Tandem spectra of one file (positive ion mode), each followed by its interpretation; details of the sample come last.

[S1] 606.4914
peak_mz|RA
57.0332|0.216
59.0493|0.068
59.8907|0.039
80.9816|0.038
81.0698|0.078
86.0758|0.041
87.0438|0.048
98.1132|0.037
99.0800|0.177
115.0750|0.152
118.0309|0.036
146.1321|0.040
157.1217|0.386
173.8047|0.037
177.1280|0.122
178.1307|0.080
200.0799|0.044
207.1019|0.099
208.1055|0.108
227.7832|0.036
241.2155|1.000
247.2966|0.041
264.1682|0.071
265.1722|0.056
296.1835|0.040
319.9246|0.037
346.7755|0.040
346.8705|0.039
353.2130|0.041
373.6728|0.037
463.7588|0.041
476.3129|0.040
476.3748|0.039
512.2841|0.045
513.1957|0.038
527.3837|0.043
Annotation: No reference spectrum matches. Candidate ion formulas, none certain: C33H68NO8+ (score 0.55, explains 55%). Assuming C33H68NO8+: peaks explained: 241.2155 C15H29O2+, 207.1019 C12H15O3+, 157.1217 C9H17O2+, 115.0750 C6H11O2+, 99.0800 C6H11O+, 87.0438 C4H7O2+, 81.0698 C6H9+, 59.0493 C3H7O+, 57.0332 C3H5O+. RT 22.4 min.

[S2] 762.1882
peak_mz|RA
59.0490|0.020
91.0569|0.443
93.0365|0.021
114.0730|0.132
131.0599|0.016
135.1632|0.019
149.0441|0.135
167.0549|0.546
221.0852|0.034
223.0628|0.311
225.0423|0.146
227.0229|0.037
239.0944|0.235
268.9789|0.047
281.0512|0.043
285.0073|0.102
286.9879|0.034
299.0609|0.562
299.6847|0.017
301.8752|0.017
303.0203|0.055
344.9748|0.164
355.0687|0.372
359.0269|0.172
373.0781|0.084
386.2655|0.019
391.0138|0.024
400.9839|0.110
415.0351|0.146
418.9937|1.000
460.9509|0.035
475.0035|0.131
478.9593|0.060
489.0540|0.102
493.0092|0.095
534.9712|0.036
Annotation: Reads as siloxane background ion. Estimated probability 0.95. RT 22.5 min.

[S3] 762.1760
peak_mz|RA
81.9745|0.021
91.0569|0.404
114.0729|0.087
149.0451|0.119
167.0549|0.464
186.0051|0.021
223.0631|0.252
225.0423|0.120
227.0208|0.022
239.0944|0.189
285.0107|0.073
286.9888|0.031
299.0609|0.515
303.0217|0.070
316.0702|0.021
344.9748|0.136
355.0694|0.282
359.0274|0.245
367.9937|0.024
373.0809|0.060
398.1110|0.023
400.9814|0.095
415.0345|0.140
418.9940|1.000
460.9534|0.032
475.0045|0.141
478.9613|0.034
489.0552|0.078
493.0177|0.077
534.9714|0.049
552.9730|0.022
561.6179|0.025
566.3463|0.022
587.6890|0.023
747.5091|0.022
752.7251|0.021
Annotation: Reads as siloxane background ion. Estimated probability 0.95. RT 22.5 min.

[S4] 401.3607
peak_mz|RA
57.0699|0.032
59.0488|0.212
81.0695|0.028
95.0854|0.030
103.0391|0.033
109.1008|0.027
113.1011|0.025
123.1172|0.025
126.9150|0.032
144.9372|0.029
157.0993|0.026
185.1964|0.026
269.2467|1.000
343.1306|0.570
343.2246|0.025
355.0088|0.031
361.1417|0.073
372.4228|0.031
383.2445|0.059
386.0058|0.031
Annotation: Ion formula probably C24H49O4+. Estimated probability 0.88. RT 22.7 min.
Annotated peaks: m/z 59.0488 C3H7O+; m/z 269.2467 C17H33O2+

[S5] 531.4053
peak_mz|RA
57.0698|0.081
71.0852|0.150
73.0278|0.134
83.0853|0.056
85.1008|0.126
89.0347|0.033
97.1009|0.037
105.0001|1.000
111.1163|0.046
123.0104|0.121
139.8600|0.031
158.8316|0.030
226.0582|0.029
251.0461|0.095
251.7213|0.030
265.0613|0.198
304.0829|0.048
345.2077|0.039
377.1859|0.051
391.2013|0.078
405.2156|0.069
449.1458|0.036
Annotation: Likely CCCCCCCCCCCCOC(=O)CCSCCC(=O)OCCCCCCC(O)CCCCC or a close isomer (C30H58O5S, [M+H]+). Estimated probability 0.82. RT 22.8 min.
Possible structures for C30H58O5S [M+H]+ (probability): Didodecyl 3,3'-sulphinylbispropionate, CCCCCCCCCCCCOC(=O)CC[S+]([O-])CCC(=O)OCCCCCCCCCCCC (30%); CCCCCCCCCCCCOC(=O)CCSCCC(=O)OCCCCCCC(O)CCCCC (5%); CCCCCCCCCCCCOC(=O)CCSCC(O)C(=O)OCCCCCCCCCCCC (4%); CC(C)CCCCCCCCCOC(=O)CC[S+]([O-])CCC(=O)OCCCCCCCCCC(C)C (in silico) (3%); CCCCCCCCCCCCOC(=O)CCSCCC(=O)OCCCCCCCCCCCCO (in silico) (3%); not listed (55%)
Annotated peaks: m/z 57.0698 C4H9+; m/z 71.0852 C5H11+; m/z 73.0278 C3H5O2+; m/z 83.0853 C6H11+; m/z 85.1008 C6H13+; m/z 105.0001 C3H5O2S+; m/z 111.1163 C8H15+; m/z 123.0104 C3H7O3S+

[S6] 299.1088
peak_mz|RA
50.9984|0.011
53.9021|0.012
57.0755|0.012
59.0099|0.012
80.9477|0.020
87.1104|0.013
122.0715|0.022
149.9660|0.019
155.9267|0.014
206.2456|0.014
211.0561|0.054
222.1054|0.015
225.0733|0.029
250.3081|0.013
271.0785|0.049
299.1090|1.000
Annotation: [M+Na]+ of C12H20O7; best candidate, uncertain: Triethyl citrate, CCOC(=O)CC(O)(CC(=O)OCC)C(=O)OCC. RT 23.0 min.

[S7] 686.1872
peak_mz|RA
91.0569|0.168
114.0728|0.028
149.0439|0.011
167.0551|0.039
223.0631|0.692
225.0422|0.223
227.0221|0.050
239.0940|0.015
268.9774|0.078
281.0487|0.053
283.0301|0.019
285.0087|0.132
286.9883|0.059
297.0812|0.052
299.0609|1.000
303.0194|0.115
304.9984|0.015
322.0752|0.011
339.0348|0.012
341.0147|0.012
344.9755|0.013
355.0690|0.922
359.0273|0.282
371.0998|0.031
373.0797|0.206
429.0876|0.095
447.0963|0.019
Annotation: Reads as siloxane background ion. Estimated probability 0.95. RT 23.1 min.

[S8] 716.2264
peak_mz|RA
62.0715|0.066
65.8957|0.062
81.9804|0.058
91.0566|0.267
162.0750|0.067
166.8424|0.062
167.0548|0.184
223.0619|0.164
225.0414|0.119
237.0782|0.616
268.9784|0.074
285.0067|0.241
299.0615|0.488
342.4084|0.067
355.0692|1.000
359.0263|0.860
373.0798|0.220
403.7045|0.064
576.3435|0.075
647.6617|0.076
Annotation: Reads as siloxane background ion. Estimated probability 0.95. RT 23.1 min.

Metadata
Source given for the study: environmental samples
Mass spectrometer: LTQ Orbitrap Elite
Preparation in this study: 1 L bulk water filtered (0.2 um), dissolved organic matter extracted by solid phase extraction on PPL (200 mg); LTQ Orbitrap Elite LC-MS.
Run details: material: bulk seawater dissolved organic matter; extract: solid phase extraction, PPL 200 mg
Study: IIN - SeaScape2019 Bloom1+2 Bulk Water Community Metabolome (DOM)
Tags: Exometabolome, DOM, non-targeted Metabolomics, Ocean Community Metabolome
